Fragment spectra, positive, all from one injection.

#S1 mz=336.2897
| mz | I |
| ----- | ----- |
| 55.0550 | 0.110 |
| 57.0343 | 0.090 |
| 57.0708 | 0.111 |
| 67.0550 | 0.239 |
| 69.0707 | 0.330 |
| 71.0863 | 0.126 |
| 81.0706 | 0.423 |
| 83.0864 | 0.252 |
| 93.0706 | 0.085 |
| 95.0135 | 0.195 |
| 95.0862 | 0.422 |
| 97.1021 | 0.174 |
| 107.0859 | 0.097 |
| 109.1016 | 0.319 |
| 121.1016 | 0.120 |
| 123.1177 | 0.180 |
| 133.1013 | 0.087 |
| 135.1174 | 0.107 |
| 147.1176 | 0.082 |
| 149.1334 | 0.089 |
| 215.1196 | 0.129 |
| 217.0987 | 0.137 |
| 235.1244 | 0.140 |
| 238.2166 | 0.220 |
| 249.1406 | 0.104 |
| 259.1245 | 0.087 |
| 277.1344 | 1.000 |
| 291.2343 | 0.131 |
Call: Best ion formula, uncertain: C21H38NO2+. tR 13.8 min.
Peak formulas, by exact mass: m/z 55.0550 C4H7+; m/z 57.0343 C3H5O+; m/z 57.0708 C4H9+; m/z 67.0550 C5H7+; m/z 69.0707 C5H9+; m/z 71.0863 C5H11+; m/z 81.0706 C6H9+; m/z 83.0864 C6H11+; m/z 93.0706 C7H9+; m/z 95.0135 C5H3O2+; m/z 95.0862 C7H11+; m/z 97.1021 C7H13+; m/z 107.0859 C8H11+; m/z 109.1016 C8H13+; m/z 121.1016 C9H13+; m/z 123.1177 C9H15+; m/z 133.1013 C10H13+; m/z 135.1174 C10H15+; m/z 147.1176 C11H15+; m/z 149.1334 C11H17+; m/z 238.2166 C15H28NO+ (C6H10O lost)

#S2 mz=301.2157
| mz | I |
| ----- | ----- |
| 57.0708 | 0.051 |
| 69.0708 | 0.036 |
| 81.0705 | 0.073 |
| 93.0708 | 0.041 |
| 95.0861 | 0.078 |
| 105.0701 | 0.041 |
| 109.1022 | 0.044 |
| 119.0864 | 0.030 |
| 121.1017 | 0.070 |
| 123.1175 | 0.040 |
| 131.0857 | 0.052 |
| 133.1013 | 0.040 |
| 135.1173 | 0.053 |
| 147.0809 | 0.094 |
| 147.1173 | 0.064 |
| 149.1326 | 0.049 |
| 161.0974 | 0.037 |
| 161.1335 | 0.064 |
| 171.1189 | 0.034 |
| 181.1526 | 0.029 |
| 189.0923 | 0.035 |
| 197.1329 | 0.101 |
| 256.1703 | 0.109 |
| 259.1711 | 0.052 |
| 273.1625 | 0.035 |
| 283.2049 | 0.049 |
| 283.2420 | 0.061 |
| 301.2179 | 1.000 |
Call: The ion is C20H29O2+. tR 13.8 min.
Peak formulas, by exact mass: m/z 57.0708 C4H9+; m/z 69.0708 C5H9+; m/z 81.0705 C6H9+; m/z 93.0708 C7H9+; m/z 95.0861 C7H11+; m/z 105.0701 C8H9+; m/z 109.1022 C8H13+; m/z 119.0864 C9H11+; m/z 121.1017 C9H13+; m/z 123.1175 C9H15+; m/z 131.0857 C10H11+; m/z 133.1013 C10H13+; m/z 135.1173 C10H15+; m/z 147.0809 C10H11O+; m/z 147.1173 C11H15+; m/z 149.1326 C11H17+; m/z 161.0974 C11H13O+; m/z 161.1335 C12H17+; m/z 189.0923 C12H13O2+; m/z 197.1329 C15H17+; m/z 259.1711 C17H23O2+ (C3H6 lost); m/z 301.2179 C20H29O2+ precursor

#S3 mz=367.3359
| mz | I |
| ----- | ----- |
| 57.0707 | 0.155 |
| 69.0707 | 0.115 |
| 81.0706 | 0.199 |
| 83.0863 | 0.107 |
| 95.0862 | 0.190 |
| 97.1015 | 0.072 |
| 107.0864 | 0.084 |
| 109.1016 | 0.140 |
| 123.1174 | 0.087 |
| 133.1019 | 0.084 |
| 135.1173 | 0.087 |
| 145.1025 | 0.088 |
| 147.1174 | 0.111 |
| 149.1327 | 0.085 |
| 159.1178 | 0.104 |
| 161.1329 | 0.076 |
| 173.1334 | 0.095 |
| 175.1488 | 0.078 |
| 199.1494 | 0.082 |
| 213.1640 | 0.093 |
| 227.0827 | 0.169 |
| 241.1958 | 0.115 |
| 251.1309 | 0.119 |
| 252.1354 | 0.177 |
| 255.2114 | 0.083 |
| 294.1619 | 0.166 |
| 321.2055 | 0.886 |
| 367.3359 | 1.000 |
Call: Best ion formula, uncertain: C27H43+. tR 13.8 min.

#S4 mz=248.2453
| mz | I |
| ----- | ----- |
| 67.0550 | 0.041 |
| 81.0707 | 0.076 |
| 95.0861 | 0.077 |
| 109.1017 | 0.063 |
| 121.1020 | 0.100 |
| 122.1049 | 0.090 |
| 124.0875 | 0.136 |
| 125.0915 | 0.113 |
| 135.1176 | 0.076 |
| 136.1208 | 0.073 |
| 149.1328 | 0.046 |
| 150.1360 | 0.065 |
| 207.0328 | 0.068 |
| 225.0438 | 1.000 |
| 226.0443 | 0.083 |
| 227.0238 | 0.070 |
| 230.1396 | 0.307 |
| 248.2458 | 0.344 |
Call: Best ion formula, uncertain: C18H31+. The selected precursor is its M+1 isotope peak. tR 13.8 min.

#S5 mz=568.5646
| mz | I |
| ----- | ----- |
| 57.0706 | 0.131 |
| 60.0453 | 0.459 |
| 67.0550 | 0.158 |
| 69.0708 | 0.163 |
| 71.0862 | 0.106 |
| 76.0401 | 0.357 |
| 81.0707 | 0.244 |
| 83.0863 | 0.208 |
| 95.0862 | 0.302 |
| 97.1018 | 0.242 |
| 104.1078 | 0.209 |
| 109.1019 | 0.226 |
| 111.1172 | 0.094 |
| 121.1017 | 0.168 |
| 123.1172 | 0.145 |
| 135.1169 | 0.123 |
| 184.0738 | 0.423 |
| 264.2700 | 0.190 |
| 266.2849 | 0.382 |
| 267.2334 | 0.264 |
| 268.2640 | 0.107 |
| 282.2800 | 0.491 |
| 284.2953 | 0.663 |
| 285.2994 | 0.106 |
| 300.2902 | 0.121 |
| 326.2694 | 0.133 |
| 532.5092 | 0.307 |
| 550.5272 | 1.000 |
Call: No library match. No confident formula. By mass alone: 135.1169 C10H15+, 123.1172 C9H15+, 121.1017 C9H13+, 111.1172 C8H15+, 109.1019 C8H13+, 104.1078 C5H14NO+, 97.1018 C7H13+, 95.0862 C7H11+, 83.0863 C6H11+, 81.0707 C6H9+, 76.0401 C2H6NO2+, 71.0862 C5H11+, 67.0550 C5H7+, 57.0706 C4H9+. tR 13.8 min.

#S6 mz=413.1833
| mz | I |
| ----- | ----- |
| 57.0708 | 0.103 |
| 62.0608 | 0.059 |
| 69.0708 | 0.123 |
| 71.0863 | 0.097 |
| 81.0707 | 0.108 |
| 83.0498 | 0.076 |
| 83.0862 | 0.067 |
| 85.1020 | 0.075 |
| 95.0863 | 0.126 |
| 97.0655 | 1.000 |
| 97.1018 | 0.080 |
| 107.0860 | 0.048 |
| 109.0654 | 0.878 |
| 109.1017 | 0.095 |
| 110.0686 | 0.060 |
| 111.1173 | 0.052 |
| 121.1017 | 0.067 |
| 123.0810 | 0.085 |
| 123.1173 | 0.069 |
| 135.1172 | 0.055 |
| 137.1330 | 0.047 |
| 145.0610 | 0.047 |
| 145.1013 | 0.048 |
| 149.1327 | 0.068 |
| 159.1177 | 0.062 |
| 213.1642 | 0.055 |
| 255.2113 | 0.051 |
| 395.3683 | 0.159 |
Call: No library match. Tentative formulas, best first: C19H30N2O6P+ (score 0.17, explains 82%); C24H26N2NaO3+ (score 0.10, explains 82%). By mass alone: 159.1177 C12H15+, 149.1327 C11H17+, 135.1172 C10H15+, 123.1173 C9H15+, 123.0810 C8H11O+, 121.1017 C9H13+, 111.1173 C8H15+, 109.1017 C8H13+, 109.0654 C7H9O+, 97.1018 C7H13+, 97.0655 C6H9O+, 95.0863 C7H11+, 85.1020 C6H13+, 83.0862 C6H11+, 83.0498 C5H7O+, 81.0707 C6H9+, 71.0863 C5H11+, 62.0608 C2H8NO+. tR 13.8 min.

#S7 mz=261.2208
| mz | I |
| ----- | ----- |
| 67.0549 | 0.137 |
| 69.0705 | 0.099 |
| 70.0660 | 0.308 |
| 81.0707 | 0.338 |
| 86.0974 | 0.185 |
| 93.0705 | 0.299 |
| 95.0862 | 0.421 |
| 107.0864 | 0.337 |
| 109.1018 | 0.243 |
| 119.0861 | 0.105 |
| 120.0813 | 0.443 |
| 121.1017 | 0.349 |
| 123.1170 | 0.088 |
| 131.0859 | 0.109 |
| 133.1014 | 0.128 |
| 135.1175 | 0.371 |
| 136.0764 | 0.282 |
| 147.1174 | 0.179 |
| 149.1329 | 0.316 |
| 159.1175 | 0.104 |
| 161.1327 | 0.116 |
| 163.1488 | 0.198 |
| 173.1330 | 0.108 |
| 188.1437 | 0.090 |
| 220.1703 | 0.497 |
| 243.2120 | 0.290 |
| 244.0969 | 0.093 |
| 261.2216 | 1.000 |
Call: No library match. No confident formula. Mass differences fit H2O to 243.2120. By mass alone: 173.1330 C13H17+, 163.1488 C12H19+, 161.1327 C12H17+, 159.1175 C12H15+, 149.1329 C11H17+, 147.1174 C11H15+, 135.1175 C10H15+, 133.1014 C10H13+, 131.0859 C10H11+, 123.1170 C9H15+, 121.1017 C9H13+, 119.0861 C9H11+, 109.1018 C8H13+, 107.0864 C8H11+, 95.0862 C7H11+, 93.0705 C7H9+, 81.0707 C6H9+, 69.0705 C5H9+, 67.0549 C5H7+. tR 13.8 min.

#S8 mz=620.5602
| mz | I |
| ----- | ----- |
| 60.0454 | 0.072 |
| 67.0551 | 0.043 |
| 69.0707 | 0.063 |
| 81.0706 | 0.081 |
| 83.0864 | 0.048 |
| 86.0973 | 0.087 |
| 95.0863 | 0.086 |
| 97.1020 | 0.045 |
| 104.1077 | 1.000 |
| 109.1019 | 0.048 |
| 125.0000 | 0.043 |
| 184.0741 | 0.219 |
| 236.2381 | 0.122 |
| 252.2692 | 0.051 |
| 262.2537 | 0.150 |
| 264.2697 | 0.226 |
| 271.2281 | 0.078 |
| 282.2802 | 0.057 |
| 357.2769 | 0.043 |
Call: Best ion formula, uncertain: C39H74NO4+. tR 13.9 min.
Peak formulas, by exact mass: m/z 60.0454 C2H6NO+; m/z 67.0551 C5H7+; m/z 69.0707 C5H9+; m/z 81.0706 C6H9+; m/z 83.0864 C6H11+; m/z 86.0973 C5H12N+; m/z 95.0863 C7H11+; m/z 97.1020 C7H13+; m/z 104.1077 C5H14NO+; m/z 109.1019 C8H13+; m/z 184.0741 C9H12O4+•; m/z 236.2381 C16H30N+; m/z 252.2692 C17H34N+; m/z 262.2537 C18H32N+; m/z 264.2697 C18H34N+; m/z 271.2281 C16H31O3+; m/z 282.2802 C18H36NO+

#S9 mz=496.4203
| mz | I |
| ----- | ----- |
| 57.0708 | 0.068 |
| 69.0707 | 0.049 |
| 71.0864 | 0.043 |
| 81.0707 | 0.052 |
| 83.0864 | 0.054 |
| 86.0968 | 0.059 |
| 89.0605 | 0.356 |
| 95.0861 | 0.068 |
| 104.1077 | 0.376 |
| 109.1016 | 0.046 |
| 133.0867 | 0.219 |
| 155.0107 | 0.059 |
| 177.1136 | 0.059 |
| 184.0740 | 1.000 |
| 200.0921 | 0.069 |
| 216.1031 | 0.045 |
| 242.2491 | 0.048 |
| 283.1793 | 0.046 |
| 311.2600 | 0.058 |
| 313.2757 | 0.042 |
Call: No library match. No confident formula. By mass alone: 133.0867 C6H13O3+, 104.1077 C5H14NO+, 95.0861 C7H11+, 89.0605 C4H9O2+, 86.0968 C5H12N+, 83.0864 C6H11+, 81.0707 C6H9+. tR 13.9 min.

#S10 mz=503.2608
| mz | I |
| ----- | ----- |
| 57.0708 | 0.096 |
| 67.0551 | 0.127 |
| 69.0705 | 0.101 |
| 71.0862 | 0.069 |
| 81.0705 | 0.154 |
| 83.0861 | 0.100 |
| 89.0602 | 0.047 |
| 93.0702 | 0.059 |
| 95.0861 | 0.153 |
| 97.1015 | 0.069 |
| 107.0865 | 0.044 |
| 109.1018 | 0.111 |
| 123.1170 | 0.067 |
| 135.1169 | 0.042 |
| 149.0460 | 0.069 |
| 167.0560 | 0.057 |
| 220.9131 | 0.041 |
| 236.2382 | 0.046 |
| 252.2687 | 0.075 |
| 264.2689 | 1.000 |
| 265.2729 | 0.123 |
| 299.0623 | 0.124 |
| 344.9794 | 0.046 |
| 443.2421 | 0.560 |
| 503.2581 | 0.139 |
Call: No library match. Tentative formulas, best first: C24H35N6O6+ (score 0.14, explains 82%). Mass differences fit C2H4O2 to 443.2421. By mass alone: 149.0460 C6H5N4O+, 123.1170 C9H15+, 109.1018 C8H13+, 97.1015 C7H13+, 95.0861 C7H11+, 93.0702 C7H9+, 83.0861 C6H11+, 81.0705 C6H9+, 71.0862 C5H11+, 69.0705 C5H9+, 67.0551 C5H7+. tR 13.9 min.

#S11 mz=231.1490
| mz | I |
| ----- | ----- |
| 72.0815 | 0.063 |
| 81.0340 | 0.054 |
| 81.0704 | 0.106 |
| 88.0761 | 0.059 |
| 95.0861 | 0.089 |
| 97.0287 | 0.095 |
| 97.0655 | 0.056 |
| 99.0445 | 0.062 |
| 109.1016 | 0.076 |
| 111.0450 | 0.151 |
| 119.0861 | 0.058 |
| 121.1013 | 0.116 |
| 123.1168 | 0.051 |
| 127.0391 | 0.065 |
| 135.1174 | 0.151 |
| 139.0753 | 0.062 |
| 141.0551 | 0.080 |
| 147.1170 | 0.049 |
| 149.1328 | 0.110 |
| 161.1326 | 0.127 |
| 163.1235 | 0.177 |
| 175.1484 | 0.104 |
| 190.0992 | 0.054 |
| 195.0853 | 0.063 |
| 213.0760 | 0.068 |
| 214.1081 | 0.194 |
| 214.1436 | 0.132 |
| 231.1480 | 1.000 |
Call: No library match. No confident formula. By mass alone: 163.1235 C10H15N2+, 149.1328 C11H17+, 147.1170 C11H15+, 135.1174 C10H15+, 121.1013 C9H13+, 119.0861 C9H11+, 109.1016 C8H13+, 97.0655 C6H9O+, 95.0861 C7H11+, 88.0761 C4H10NO+, 81.0704 C6H9+, 81.0340 C5H5O+, 72.0815 C4H10N+. tR 13.9 min.

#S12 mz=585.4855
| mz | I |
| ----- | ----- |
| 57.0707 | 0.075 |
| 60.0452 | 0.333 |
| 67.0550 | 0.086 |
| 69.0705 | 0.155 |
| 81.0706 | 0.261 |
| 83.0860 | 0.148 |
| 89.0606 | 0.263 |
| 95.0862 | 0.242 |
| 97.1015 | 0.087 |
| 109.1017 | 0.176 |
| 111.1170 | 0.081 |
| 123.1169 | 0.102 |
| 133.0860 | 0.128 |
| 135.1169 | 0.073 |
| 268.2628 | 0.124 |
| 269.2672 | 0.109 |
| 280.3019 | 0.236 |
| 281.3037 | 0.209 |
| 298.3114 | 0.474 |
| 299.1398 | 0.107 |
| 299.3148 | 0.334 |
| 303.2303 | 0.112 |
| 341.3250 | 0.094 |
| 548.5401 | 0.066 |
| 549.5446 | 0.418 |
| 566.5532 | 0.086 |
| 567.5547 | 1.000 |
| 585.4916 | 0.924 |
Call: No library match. No confident formula. By mass alone: 135.1169 C10H15+, 123.1169 C9H15+, 111.1170 C8H15+, 109.1017 C8H13+, 97.1015 C7H13+, 95.0862 C7H11+, 89.0606 C4H9O2+, 83.0860 C6H11+, 81.0706 C6H9+, 69.0705 C5H9+, 67.0550 C5H7+, 57.0707 C4H9+. tR 13.9 min.

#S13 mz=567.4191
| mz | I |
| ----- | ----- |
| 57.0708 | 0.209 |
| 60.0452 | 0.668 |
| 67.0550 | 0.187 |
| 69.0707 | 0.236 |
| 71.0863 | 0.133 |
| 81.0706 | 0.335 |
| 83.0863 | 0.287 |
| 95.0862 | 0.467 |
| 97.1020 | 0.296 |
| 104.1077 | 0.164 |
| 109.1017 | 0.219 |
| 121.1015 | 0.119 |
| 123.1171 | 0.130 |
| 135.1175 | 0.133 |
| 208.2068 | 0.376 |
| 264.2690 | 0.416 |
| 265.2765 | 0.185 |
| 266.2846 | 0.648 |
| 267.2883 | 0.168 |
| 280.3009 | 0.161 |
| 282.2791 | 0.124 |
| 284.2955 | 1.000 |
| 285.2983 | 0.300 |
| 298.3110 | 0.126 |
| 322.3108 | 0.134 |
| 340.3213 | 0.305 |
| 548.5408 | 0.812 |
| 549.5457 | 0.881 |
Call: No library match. No confident formula. By mass alone: 135.1175 C10H15+, 123.1171 C9H15+, 121.1015 C9H13+, 109.1017 C8H13+, 104.1077 C5H14NO+, 97.1020 C7H13+, 95.0862 C7H11+, 83.0863 C6H11+, 81.0706 C6H9+, 71.0863 C5H11+, 69.0707 C5H9+, 67.0550 C5H7+, 60.0452 C2H6NO+. tR 13.9 min.

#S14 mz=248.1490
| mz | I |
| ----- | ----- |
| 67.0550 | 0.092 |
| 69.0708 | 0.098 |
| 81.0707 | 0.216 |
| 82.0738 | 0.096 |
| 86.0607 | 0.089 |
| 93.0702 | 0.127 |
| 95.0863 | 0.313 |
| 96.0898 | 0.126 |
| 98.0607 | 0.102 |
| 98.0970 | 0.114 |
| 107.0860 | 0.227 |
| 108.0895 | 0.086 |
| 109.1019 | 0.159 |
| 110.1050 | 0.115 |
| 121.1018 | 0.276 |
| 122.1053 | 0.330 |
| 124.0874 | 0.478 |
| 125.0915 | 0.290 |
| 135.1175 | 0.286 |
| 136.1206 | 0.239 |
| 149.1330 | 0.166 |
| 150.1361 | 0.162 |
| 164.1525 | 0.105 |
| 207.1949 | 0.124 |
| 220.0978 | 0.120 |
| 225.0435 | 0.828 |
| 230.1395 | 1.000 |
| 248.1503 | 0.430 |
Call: C11H22NO5+; most likely C11H21NO5 as [M+H]+. No structure assigned. tR 13.9 min.

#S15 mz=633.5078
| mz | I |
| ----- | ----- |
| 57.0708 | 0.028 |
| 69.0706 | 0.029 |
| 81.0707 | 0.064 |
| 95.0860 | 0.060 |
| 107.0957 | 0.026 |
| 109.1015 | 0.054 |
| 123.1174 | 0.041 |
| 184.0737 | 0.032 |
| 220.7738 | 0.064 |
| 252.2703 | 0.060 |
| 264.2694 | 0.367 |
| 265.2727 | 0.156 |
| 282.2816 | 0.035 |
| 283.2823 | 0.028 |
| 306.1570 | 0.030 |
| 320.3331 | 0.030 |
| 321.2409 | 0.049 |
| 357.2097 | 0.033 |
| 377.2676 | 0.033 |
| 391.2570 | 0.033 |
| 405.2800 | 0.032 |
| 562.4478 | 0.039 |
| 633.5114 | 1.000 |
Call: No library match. No confident formula. By mass alone: 123.1174 C9H15+, 109.1015 C8H13+, 95.0860 C7H11+, 81.0707 C6H9+, 69.0706 C5H9+. tR 13.9 min.

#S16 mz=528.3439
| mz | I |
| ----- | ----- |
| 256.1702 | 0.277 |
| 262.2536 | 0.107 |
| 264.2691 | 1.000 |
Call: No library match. Tentative formulas, best first: C28H51NO6P+ (score 0.40, explains 84%). tR 13.9 min.

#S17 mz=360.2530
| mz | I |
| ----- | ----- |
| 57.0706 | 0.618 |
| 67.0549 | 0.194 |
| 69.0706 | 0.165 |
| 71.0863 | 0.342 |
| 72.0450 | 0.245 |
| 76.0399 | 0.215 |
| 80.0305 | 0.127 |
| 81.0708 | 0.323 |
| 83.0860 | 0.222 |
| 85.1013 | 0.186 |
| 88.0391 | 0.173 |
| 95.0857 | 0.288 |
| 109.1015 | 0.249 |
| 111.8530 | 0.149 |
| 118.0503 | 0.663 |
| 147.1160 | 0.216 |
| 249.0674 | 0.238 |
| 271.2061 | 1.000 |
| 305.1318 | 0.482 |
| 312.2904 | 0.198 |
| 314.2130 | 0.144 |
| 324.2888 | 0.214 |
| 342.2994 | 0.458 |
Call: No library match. Tentative formulas, best first: C22H34NO3+ (score 0.72, explains 67%). Top candidate: [M+H]+ of C22H33NO3. If C22H34NO3+: assigned ions: 314.2130 C20H28NO2+, 271.2061 C19H27O+, 118.0503 C4H8NO3+, 109.1015 C8H13+, 95.0857 C7H11+, 88.0391 C3H6NO2+, 85.1013 C6H13+, 83.0860 C6H11+, 81.0708 C6H9+, 76.0399 C2H6NO2+, 72.0450 C3H6NO+, 71.0863 C5H11+, 69.0706 C5H9+, 67.0549 C5H7+, 57.0706 C4H9+. Mass differences fit C2H6O to 314.2130. tR 13.9 min.

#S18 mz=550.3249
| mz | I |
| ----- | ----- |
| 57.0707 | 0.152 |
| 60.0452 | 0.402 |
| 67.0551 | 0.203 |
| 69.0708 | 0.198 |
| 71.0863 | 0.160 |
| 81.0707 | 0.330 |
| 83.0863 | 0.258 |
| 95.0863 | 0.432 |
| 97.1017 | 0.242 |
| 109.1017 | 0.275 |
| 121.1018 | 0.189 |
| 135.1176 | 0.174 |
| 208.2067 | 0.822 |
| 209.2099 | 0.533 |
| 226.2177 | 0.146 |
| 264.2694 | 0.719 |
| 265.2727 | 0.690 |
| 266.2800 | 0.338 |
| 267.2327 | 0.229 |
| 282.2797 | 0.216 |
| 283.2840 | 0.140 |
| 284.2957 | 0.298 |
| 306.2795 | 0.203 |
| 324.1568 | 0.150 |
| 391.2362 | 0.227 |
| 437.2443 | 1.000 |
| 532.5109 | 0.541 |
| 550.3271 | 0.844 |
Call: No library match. No confident formula. By mass alone: 135.1176 C10H15+, 121.1018 C9H13+, 109.1017 C8H13+, 97.1017 C7H13+, 95.0863 C7H11+, 83.0863 C6H11+, 81.0707 C6H9+, 71.0863 C5H11+, 57.0707 C4H9+. tR 13.9 min.

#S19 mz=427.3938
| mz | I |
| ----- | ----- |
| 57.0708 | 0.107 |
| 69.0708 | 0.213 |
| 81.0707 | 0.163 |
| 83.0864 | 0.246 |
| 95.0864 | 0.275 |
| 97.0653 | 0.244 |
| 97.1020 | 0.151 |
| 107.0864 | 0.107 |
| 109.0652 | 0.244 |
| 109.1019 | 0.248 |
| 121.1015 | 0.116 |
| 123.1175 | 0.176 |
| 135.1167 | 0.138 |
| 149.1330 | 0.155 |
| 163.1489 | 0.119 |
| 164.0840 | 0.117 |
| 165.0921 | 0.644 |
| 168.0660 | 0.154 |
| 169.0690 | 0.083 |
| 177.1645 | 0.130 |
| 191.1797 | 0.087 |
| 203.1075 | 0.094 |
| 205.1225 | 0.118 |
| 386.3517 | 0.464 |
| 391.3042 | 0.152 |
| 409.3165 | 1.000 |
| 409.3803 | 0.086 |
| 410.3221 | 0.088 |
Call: C30H51O+; most likely C30H50O as [M+H]+. No structure assigned. tR 13.9 min.
Peak formulas, by exact mass: m/z 57.0708 C4H9+; m/z 69.0708 C5H9+; m/z 81.0707 C6H9+; m/z 83.0864 C6H11+; m/z 95.0864 C7H11+; m/z 97.0653 C6H9O+; m/z 97.1020 C7H13+; m/z 107.0864 C8H11+; m/z 109.0652 C7H9O+; m/z 109.1019 C8H13+; m/z 121.1015 C9H13+; m/z 123.1175 C9H15+; m/z 135.1167 C10H15+; m/z 149.1330 C11H17+; m/z 163.1489 C12H19+; m/z 177.1645 C13H21+; m/z 191.1797 C14H23+

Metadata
Source given for the study: cereal vinegar sediment (food)
Acquired on: Q Exactive HF-X
Run details: method: positive mode, HSS T3, Q Exactive HF-X; extract: 80% methanol; material: cereal vinegar sediment
Dataset: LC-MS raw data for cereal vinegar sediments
